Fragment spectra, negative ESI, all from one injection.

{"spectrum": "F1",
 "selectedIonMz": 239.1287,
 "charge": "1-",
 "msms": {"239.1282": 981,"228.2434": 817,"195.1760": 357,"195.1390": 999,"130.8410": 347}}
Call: Best ion formula, uncertain: C13H19O4-. The spectrum may be mixed. Retention 22.8 min. CE 25.

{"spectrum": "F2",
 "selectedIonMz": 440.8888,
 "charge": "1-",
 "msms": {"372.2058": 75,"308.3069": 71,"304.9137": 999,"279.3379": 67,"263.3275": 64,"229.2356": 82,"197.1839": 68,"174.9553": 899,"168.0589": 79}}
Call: Reads as inorganic or metal-containing ion. A better scan would help confirm this. Retention 22.8 min. CE 25.

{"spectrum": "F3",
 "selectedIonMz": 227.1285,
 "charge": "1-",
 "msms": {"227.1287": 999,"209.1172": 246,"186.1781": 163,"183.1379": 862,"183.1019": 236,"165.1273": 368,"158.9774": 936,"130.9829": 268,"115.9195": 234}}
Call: Mass differences fit CO2 to 183.1379. The spectrum may be mixed. Retention 22.8 min. CE 25.

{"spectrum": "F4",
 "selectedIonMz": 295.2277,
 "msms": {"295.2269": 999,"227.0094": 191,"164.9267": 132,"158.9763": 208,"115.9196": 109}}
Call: Best ion formula, uncertain: C18H31O3-. This ion alone may not settle the call. Retention 22.8 min. CE 25.

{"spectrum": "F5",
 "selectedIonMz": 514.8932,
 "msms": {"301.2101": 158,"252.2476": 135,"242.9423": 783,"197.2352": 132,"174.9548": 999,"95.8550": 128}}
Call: Reads as inorganic or metal-containing ion. A better scan would help confirm this. Retention 22.8 min. CE 25.

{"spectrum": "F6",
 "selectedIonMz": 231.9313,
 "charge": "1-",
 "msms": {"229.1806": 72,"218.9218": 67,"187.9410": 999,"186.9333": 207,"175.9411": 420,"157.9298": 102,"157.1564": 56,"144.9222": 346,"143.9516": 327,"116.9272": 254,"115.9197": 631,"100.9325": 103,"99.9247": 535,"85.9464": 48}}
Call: Reads as inorganic or metal-containing ion. Retention 22.9 min. CE 25.

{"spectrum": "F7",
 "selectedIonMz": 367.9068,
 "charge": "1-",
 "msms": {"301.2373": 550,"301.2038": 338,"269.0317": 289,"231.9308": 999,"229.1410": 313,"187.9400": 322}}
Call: Reads as inorganic or metal-containing ion. Retention 22.9 min. CE 25.

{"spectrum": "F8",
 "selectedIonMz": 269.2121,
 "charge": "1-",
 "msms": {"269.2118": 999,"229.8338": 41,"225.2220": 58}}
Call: Ion formula C16H29O3-; adduct and structure open. A better scan would help confirm this. Retention 22.9 min. CE 25.
Annotated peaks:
  m/z 269.2118 C16H29O3- (precursor)
  m/z 225.2220 C15H29O-

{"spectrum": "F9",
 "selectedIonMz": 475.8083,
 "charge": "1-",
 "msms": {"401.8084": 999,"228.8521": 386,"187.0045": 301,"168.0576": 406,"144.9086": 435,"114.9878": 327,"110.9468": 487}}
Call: Reads as inorganic or metal-containing ion. Retention 22.9 min. CE 25.

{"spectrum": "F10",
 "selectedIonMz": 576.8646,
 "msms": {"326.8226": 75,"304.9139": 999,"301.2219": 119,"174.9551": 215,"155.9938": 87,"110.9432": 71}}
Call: Reads as inorganic or metal-containing ion. Retention 22.9 min. CE 25.

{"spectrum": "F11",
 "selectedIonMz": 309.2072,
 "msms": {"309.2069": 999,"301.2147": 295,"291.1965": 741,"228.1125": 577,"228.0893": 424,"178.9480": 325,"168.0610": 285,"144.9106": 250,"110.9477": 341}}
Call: Likely formula C18H30O4 ([M-H]-, ion C18H29O4-). Retention 22.9 min. CE 25.

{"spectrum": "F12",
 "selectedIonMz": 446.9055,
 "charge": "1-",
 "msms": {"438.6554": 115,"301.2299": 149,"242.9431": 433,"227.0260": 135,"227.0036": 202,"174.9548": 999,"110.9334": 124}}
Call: Reads as inorganic or metal-containing ion. A better scan would help confirm this. Retention 23.0 min. CE 25.

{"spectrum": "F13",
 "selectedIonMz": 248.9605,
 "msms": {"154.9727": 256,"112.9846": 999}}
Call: Reads as inorganic or metal-containing ion. A better scan would help confirm this. The spectrum may be mixed. Retention 23.0 min. CE 25.

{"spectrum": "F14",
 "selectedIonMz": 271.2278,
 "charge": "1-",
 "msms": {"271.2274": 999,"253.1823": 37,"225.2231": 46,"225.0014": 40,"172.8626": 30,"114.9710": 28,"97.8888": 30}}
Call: Best ion formula, uncertain: C16H31O3-. Retention 23.0 min. CE 25.

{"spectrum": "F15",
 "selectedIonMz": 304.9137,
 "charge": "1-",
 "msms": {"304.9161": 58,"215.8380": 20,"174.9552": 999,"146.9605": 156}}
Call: Reads as inorganic or metal-containing ion. Retention 23.0 min. CE 25.

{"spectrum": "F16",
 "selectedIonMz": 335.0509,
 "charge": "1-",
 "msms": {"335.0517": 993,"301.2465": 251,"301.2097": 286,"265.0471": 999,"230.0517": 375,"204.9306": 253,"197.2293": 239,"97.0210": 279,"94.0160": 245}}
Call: Ion formula C15H9F6O2-; adduct and structure open. A better scan would help confirm this. Retention 23.0 min. CE 25.

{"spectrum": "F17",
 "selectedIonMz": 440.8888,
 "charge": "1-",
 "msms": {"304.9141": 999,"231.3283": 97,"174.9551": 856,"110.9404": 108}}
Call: Reads as inorganic or metal-containing ion. A better scan would help confirm this. Retention 23.0 min. CE 25.

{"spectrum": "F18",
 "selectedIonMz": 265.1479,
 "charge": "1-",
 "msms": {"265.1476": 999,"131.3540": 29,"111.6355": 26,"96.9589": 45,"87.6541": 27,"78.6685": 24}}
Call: Best ion formula, uncertain: C12H25O4S-. A better scan would help confirm this. Retention 23.0 min. CE 25.

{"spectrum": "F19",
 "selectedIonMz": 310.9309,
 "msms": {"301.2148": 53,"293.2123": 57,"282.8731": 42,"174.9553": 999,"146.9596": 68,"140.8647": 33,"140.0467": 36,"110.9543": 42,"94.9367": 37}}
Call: Reads as inorganic or metal-containing ion. The spectrum may be mixed. Retention 23.1 min. CE 25.

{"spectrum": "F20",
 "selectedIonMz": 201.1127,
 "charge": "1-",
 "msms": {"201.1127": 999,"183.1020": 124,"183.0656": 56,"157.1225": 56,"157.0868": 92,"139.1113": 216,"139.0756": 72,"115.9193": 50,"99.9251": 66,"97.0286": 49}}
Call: Best ion formula, uncertain: C10H17O4-. The spectrum may be mixed. Retention 23.1 min. CE 25.
Annotated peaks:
  m/z 201.1127 C10H17O4- (precursor)
  m/z 183.1020 C10H15O3-
  m/z 157.1225 C9H17O2-
  m/z 157.0868 C8H13O3-
  m/z 139.0756 C8H11O2-
  m/z 97.0286 C5H5O2-

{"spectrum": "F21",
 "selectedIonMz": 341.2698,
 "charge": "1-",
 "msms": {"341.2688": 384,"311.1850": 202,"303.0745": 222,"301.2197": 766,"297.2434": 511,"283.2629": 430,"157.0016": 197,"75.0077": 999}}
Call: Best ion formula, uncertain: C20H37O4-. A better scan would help confirm this. Retention 23.1 min. CE 25.

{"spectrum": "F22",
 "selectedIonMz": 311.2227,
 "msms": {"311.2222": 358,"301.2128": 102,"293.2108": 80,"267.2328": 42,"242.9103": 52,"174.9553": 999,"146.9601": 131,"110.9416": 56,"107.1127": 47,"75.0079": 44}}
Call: Best ion formula, uncertain: C18H31O4-. Much of the strong signal is not assigned to this ion. The spectrum may be mixed. Retention 23.1 min. CE 25.

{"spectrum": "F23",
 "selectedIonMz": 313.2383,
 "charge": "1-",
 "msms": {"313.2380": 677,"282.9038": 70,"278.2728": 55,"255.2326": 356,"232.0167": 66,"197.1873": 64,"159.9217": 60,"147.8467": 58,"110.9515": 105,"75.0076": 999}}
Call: Best ion formula, uncertain: C18H33O4-. Retention 23.1 min. CE 25.

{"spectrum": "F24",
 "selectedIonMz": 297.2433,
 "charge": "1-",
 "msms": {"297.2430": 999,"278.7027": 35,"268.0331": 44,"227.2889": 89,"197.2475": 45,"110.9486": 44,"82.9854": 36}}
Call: Best ion formula, uncertain: C18H33O3-. A better scan would help confirm this. Retention 23.1 min. CE 25.

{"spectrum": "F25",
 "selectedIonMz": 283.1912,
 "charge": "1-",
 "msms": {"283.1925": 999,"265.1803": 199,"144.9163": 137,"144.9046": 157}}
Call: Ion formula C16H27O4-; adduct and structure open. A better scan would help confirm this. The spectrum may be mixed. Retention 23.1 min. CE 25.

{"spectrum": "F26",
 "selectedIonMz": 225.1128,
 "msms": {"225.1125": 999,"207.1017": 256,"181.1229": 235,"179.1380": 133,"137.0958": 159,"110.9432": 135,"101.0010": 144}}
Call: Best ion formula, uncertain: C12H17O4-. A better scan would help confirm this. The spectrum may be mixed. Retention 23.1 min. CE 25.

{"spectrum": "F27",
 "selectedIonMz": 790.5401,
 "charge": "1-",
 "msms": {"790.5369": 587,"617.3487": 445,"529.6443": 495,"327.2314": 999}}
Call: Best ion formula, uncertain: C45H77NO8P-. Retention 23.2 min. CE 25.

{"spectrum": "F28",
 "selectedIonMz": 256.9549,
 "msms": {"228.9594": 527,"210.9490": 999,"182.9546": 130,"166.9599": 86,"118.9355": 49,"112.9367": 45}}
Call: Reads as inorganic or metal-containing ion. Retention 23.2 min. CE 25.

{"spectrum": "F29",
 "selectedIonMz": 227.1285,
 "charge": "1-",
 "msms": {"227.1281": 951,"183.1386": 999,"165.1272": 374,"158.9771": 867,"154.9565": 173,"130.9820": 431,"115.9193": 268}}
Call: Ion formula C12H19O4-; adduct and structure open. A better scan would help confirm this. The spectrum may be mixed. Retention 23.2 min. CE 25.

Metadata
Organism or sample type: Mus musculus
Mass spectrometer: Thermo Q Exactive Plus Orbitrap
Preparation in this study: Liver lipids extracted by MTBE/methanol/water, dried under nitrogen; reversed-phase C18 UPLC; Q Exactive Plus, positive and negative ESI, MS1 200-1800, HCD MS2; LipidSearch identification.
Study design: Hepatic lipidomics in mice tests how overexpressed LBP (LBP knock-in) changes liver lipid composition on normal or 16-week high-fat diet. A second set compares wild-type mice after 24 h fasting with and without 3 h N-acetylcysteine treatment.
Sample: method: negative mode, reversed phase C18; treatment: 24 h fasting, no NAC; genotype: wild type; material: liver
Dataset: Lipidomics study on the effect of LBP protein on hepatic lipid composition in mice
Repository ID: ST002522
